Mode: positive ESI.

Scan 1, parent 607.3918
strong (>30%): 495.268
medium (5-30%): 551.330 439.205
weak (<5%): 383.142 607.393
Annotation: C38H56O4P+; most likely C38H55O4P as [M+H]+. No structure assigned. Likely class: Organic phosphoric acids and derivatives. Retention 20.9 min.
Ranked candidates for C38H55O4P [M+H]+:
  CC(C)(C)c1ccc(OP(=O)(Oc2ccc(C(C)(C)C)cc2C(C)(C)C)Oc2ccc(C(C)(C)C)cc2C(C)(C)C)cc1 (in silico) (0.16)
  (2-tert-butylphenyl) bis(2,4-ditert-butylphenyl) phosphate, CC(C)(C)c1ccc(OP(=O)(Oc2ccccc2C(C)(C)C)Oc2ccc(C(C)(C)C)cc2C(C)(C)C)c(C(C)(C)C)c1 (0.04)
  other (0.80)
Assigned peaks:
  439.205 = C26H32O4P+ (C12H24 lost)
  495.268 = C30H40O4P+ (C8H16 lost)
  551.330 = C34H48O4P+ (C4H8 lost)
  607.393 = C38H56O4P+ precursor

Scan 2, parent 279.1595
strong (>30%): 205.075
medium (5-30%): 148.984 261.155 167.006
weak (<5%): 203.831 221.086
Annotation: The ion is C16H23O4+. A better scan would help confirm this. Much of the strong signal is not assigned to this ion. Retention 19.0 min.

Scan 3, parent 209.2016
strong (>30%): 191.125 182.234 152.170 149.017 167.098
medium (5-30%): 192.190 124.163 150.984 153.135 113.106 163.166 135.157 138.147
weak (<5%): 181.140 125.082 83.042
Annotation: The ion is C13H25N2+. A better scan would help confirm this. Retention 19.0 min.

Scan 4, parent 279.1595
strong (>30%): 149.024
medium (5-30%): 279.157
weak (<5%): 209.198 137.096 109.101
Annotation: C16H23O4+; most likely C16H22O4 as [M+H]+. No structure assigned. Likely class: Benzene and substituted derivatives. A better scan would help confirm this. Retention 20.8 min.
Ranked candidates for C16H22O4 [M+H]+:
  Octyl hydrogen phthalate, CCCCCCCCOC(=O)c1ccccc1C(=O)O (0.18)
  Dibutyl phthalate, CCCCOC(=O)c1ccccc1C(=O)OCCCC (0.05)
  Diisobutyl phthalate, CC(C)COC(=O)c1ccccc1C(=O)OCC(C)C (0.05)
  other (0.72)
Assigned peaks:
  149.024 = C8H5O3+ (C8H18O lost)
  279.157 = C16H23O4+ precursor

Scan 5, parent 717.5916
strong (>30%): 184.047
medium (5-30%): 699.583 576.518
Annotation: The ion is C40H82N2O6P+. A better scan would help confirm this. Retention 19.2 min.

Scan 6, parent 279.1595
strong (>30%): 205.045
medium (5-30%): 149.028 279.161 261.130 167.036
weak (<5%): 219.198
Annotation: The ion is C16H23O4+. A better scan would help confirm this. Much of the strong signal is not assigned to this ion. Retention 19.5 min.

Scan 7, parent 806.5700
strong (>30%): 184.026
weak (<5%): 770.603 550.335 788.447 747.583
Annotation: Ion formula probably C46H81NO8P+. A better scan would help confirm this. Retention 18.2 min.

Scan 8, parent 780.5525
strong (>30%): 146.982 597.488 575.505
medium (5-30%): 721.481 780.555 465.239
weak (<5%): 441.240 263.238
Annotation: C42H80NNaO8P+; most likely C42H80NO8P as [M+Na]+. No structure assigned. Likely class: Glycerophospholipids. Retention 18.7 min.
Assigned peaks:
  146.982 = C2H5NaO4P+
  465.239 = C23H39NaO6P+
  575.505 = C37H67O4+
  721.481 = C39H71NaO8P+ (C3H9N lost)
  780.555 = C42H80NNaO8P+ precursor

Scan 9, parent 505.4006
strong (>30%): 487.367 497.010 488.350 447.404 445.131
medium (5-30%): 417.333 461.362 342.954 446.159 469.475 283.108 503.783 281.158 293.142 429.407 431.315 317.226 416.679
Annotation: Ion formula probably C30H53N2O4+. Retention 18.7 min.

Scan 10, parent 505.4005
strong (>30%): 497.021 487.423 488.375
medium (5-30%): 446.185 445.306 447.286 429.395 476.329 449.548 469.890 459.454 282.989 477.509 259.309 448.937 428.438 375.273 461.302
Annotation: Ion formula probably C30H53N2O4+. Retention 18.1 min.

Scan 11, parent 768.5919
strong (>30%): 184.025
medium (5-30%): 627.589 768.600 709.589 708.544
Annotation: Ion formula probably C44H83NO7P+. A better scan would help confirm this. Retention 19.9 min.

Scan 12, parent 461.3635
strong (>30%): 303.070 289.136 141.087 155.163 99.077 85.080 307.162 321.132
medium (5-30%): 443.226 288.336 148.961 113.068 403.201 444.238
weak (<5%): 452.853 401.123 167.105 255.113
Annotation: The ion is C29H49O4+. A better scan would help confirm this. Much of the strong signal is not assigned to this ion. Retention 19.6 min.

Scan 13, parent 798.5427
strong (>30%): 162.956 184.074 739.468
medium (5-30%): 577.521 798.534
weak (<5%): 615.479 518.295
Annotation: C42H82KNO8P+; most likely C42H82NO8P as [M+K]+. No structure assigned. Likely class: Glycerophospholipids. Retention 20.3 min.
Assigned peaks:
  162.956 = C2H5KO4P+
  577.521 = C37H69O4+
  739.468 = C39H73KO8P+ (C3H9N lost)
  798.534 = C42H82KNO8P+ precursor

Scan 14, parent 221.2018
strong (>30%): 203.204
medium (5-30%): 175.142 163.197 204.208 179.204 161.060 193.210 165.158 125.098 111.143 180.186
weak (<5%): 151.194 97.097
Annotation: Ion formula probably C14H25N2+. A better scan would help confirm this. Retention 19.5 min.

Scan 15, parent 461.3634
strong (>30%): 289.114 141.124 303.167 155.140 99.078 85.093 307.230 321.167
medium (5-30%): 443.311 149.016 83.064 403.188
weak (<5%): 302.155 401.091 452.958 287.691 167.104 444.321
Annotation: The ion is C29H49O4+. A better scan would help confirm this. Much of the strong signal is not assigned to this ion. Retention 19.2 min.

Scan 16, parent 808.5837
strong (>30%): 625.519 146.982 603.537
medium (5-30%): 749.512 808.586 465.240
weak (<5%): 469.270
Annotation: Ion formula probably C44H84NNaO8P+. Likely class: Glycerophospholipids. Retention 20.7 min.
Assigned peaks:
  146.982 = C2H5NaO4P+
  465.240 = C23H39NaO6P+
  603.537 = C39H71O4+
  749.512 = C41H75NaO8P+ (C3H9N lost)
  808.586 = C44H84NNaO8P+ precursor

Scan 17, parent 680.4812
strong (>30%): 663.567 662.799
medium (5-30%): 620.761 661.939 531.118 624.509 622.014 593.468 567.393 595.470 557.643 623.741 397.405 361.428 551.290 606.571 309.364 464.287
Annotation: Ion formula probably C42H67NO4P+. Another ion of the same compound would help confirm this. Retention 20.9 min.

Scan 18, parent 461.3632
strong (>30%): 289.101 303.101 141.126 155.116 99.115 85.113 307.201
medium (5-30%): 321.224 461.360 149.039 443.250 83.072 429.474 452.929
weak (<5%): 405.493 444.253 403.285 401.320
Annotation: Ion formula probably C29H49O4+. A better scan would help confirm this. Much of the strong signal is not assigned to this ion. Retention 18.1 min.

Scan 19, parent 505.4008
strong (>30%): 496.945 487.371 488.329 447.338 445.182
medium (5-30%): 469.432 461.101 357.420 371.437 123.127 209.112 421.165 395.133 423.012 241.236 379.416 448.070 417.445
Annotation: Ion formula probably C30H53N2O4+. A better scan would help confirm this. Retention 19.5 min.

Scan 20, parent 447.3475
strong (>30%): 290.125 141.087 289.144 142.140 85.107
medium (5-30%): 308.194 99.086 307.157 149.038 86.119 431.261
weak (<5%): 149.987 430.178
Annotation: Ion formula probably C28H47O4+. A better scan would help confirm this. Much of the strong signal is not assigned to this ion. Retention 21.0 min.

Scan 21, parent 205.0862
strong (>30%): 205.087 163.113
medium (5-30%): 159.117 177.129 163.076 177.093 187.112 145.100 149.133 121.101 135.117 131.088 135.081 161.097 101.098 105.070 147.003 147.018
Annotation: Ion formula probably C12H13O3+. A better scan would help confirm this. Retention 19.0 min.

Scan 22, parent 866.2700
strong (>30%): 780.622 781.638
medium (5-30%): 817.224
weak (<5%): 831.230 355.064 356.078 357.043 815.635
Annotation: Likely siloxane background ion. A better scan would help confirm this. Retention 18.8 min.

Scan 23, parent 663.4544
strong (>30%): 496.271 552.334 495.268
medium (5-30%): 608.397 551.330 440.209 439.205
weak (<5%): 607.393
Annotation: Likely Tris(2,4-di-tert-butylphenyl)phosphate, CC(C)(C)c1ccc(OP(=O)(Oc2ccc(C(C)(C)C)cc2C(C)(C)C)Oc2ccc(C(C)(C)C)cc2C(C)(C)C)c(C(C)(C)C)c1 (C42H63O4P, [M+H]+). Retention 20.9 min.

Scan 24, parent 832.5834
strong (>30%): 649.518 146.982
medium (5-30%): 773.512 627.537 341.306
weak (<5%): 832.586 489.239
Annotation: Tentatively the lipid PC 38:4 (C46H84NO8P, [M+Na]+). Retention 20.4 min.
Assigned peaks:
  146.982 = C2H5NaO4P+
  341.306 = C21H41O3+
  489.239 = C25H39NaO6P+
  627.537 = C41H71O4+
  773.512 = C43H75NaO8P+ (C3H9N lost)
  832.586 = C46H84NNaO8P+ precursor

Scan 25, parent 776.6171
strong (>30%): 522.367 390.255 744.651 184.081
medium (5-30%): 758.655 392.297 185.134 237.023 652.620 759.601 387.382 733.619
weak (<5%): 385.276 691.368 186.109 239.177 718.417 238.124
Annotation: Ion formula probably C43H87NO8P+. A better scan would help confirm this. Retention 20.9 min.

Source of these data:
Organism: Homo sapiens
MS platform: LTQ Velos ETD
Method: LC-MS/MS lipidomics, positive mode
Material: cerebrospinal fluid
Clinical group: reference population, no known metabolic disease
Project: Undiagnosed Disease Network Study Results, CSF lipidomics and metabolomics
